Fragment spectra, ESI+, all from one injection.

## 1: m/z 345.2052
≤ 5 %: 81.0700 [C6H9+] 95.0854 [C7H11+] 109.1015 [C8H13+] 123.0810 [C8H11O+] 125.0961 [C8H13O+] 133.1012 [C10H13+] 137.0598 [C8H9O2+] 145.1020 151.0389 [C8H7O3+ (C13H22O lost)] 151.0750 [C9H11O2+ (C12H18O2 lost)] 165.0548 [C9H9O3+ (C12H20O lost)] 215.1067 [C14H15O2+ (C7H14O2 lost)] 217.1229 225.1275 [C16H17O+ (C5H12O3 lost)] 229.1234 243.1389 243.1740 [C17H23O+ (C4H6O3 lost)] 267.1748 285.1119 285.1490 287.1635 [C18H23O3+ (C3H6O lost)] 299.2009 303.1610 309.1500 309.1861 313.1439 313.1815 317.1181 327.1608 327.1965 327.2330 330.0889 335.9978
5–20 %: 203.1063 [C13H15O2+ (C8H14O2 lost)] 285.1843 [C19H25O2+ (C2H4O2 lost)]
> 20 %: 345.2033 [precursor]
Interpretation: Likely formula C21H28O4 ([M+H]+, ion C21H29O4+). Likely class: Prenol lipids. Eluted at 524 s.
Chance of each structure for C21H28O4 [M+H]+: 0.07 COC(=O)C1(C)CCCC2(C)c3ccc(C(C)C)cc3OC(=O)CC12 | 0.04 COC(=O)C1(C)CCCC2(C)c3cc(O)c(C(C)C)cc3C(=O)CC12 | 0.03 COC(=O)C1(C)CCCC2(C)C3=C(CCC12)C(C(C)C)=CC(=O)C3=O | 0.03 Methyl 15-hydroxy-7-oxodehydroabietate, COC(=O)C1(C)CCCC2(C)c3ccc(C(C)(C)O)cc3C(=O)CC12 | 0.83 none of these

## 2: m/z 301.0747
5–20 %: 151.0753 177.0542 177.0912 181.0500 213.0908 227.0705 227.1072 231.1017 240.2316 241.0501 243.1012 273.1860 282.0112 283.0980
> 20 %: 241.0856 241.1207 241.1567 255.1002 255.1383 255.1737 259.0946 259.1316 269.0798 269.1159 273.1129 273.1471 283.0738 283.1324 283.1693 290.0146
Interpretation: Reads as calcium adduct ion (CaC12H20NO3Cl+). Eluted at 442 s.

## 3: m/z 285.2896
5–20 %: 241.2352
> 20 %: 240.2318 [C15H30NO+ (C2H7N lost)] 285.2895 [precursor]
Interpretation: Tentatively N-[3-(Dimethylamino)propyl]dodecanamide, CCCCCCCCCCCC(=O)NCCCN(C)C or a related isomer (C17H36N2O, [M+H]+). Eluted at 447 s.
Chance of each structure for C17H36N2O [M+H]+: 0.47 N-[3-(Dimethylamino)propyl]dodecanamide, CCCCCCCCCCCC(=O)NCCCN(C)C | 0.08 N-[2-(dimethylamino)ethyl]tridecanamide, CCCCCCCCCCCCC(=O)NCCN(C)C | 0.04 N-[3-(ethylamino)propyl]dodecanamide, CCCCCCCCCCCC(=O)NCCCNCC | 0.41 none of these

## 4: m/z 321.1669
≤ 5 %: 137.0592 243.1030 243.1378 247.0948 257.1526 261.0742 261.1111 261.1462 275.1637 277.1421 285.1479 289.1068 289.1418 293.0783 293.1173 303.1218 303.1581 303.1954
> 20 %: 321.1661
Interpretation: Best ion formula, uncertain: C16H26NaO5+. A better scan would help confirm this. Eluted at 382 s.

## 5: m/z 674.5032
≤ 5 %: 135.1007 [C6H15O3+]
5–20 %: 57.0340 [C3H5O+] 59.0466 101.0955 [C6H13O+] 115.0749 [C6H11O2+] 233.1745 [C12H25O4+]
> 20 %: 59.0495 [C3H7O+] 117.0906 [C6H13O2+] 175.1325 [C9H19O3+]
Interpretation: [M+NH4]+ of C33H68O12, probably PPG (11), CC(O)COC(C)COC(C)COC(C)COC(C)COC(C)COC(C)COC(C)COC(C)COC(C)COC(C)CO. Likely class: Organooxygen compounds. Eluted at 523 s.
Chance of each structure for C33H68O12 [M+NH4]+: 0.88 PPG (11), CC(O)COC(C)COC(C)COC(C)COC(C)COC(C)COC(C)COC(C)COC(C)COC(C)COC(C)CO | 0.12 none of these

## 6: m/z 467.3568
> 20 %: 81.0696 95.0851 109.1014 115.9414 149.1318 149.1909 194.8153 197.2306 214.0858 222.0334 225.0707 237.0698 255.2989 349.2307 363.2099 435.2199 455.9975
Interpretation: Best ion formula, uncertain: C24H51O8+. A better scan would help confirm this. Eluted at 540 s.

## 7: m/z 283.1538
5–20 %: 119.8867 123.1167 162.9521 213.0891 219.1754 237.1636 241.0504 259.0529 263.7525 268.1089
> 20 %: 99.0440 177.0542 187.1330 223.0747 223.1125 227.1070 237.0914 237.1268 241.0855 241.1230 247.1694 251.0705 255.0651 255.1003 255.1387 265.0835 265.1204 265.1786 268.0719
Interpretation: Reads as calcium adduct ion (CaC10H26N3O2Na+). Eluted at 415 s.

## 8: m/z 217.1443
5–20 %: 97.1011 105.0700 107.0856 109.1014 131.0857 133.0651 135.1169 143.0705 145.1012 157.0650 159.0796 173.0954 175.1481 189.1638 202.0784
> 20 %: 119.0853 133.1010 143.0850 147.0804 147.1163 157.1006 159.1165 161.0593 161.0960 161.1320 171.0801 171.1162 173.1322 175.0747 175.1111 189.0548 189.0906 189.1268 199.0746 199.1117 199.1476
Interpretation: Small ions: 173.1322 C13H17+, 171.1162 C13H15+, 161.1320 C12H17+, 159.1165 C12H15+, 159.0796 C11H11O+, 157.1006 C12H13+, 147.1163 C11H15+, 143.0850 C11H11+, 97.1011 C7H13+. No confident formula. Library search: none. Eluted at 485 s.

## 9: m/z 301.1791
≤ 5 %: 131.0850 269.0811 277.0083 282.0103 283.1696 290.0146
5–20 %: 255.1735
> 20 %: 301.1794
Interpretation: Likely formula C19H24O3 ([M+H]+, ion C19H25O3+). Eluted at 505 s.

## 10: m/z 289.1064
5–20 %: 289.1064 [precursor]
> 20 %: 151.0388 [C8H7O3+ (C8H10O2 lost)] 165.0544 [C9H9O3+ (C7H8O2 lost)]
Interpretation: Likely formula C16H16O5 ([M+H]+, ion C16H17O5+). Eluted at 427 s.
Chance of each structure for C16H16O5 [M+H]+: 0.08 COc1cc(C)c(C(=O)c2c(O)cc(C)cc2O)c(O)c1 | 0.04 COc1cccc(OCC(=O)c2ccc(O)c(C)c2O)c1 | 0.88 none of these

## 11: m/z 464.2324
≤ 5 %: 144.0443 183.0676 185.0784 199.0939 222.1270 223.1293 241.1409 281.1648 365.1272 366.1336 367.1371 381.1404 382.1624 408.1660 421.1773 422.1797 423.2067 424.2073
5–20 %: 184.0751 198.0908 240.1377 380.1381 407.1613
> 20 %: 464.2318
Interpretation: Formula candidates: C30H30N3O2+ (score 0.47, explains 64%). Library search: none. Eluted at 437 s.

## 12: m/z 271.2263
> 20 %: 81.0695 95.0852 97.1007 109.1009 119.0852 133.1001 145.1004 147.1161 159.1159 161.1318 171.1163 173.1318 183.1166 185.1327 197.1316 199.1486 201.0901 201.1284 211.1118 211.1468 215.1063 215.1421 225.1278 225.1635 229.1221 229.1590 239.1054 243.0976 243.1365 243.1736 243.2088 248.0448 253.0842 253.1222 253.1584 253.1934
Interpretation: Best ion formula, uncertain: C16H31O3+. A better scan would help confirm this. Eluted at 562 s.

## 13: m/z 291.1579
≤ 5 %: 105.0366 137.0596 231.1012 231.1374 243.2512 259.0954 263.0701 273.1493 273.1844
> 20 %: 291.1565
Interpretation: Best ion formula, uncertain: C17H23O4+. A better scan would help confirm this. Eluted at 451 s.

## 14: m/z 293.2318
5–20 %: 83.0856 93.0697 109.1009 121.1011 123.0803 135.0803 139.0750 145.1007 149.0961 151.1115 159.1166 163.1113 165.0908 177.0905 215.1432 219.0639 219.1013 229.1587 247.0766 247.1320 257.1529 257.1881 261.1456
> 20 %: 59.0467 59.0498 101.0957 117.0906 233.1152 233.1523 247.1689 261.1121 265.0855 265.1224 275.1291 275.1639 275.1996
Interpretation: Likely formula C15H32O5 ([M+H]+, ion C15H33O5+). Eluted at 420 s.

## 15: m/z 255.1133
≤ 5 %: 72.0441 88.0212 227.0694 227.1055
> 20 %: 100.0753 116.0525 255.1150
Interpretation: Small ions: 100.0753 C5H10NO+, 72.0441 C3H6NO+. No confident formula. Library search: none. Eluted at 387 s.

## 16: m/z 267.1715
5–20 %: 116.9944 155.0464 [C4H12O4P+ (C8H16 lost)] 267.1741 [precursor]
> 20 %: 98.9837 [H4O4P+ (C12H24 lost)]
Interpretation: [M+H]+ of C12H27O4P, probably Tributyl phosphate, CCCCOP(=O)(OCCCC)OCCCC. Likely class: Organic phosphoric acids and derivatives. Eluted at 557 s.
Chance of each structure for C12H27O4P [M+H]+: 0.90 Tributyl phosphate, CCCCOP(=O)(OCCCC)OCCCC | 0.10 none of these

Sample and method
Source given for the study: environmental samples
Mass spectrometer: LTQ Orbitrap Elite
Study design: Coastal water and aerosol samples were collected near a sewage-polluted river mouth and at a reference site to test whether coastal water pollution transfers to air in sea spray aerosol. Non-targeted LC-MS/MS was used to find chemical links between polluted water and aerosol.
Material: sea spray aerosol on filter
Project: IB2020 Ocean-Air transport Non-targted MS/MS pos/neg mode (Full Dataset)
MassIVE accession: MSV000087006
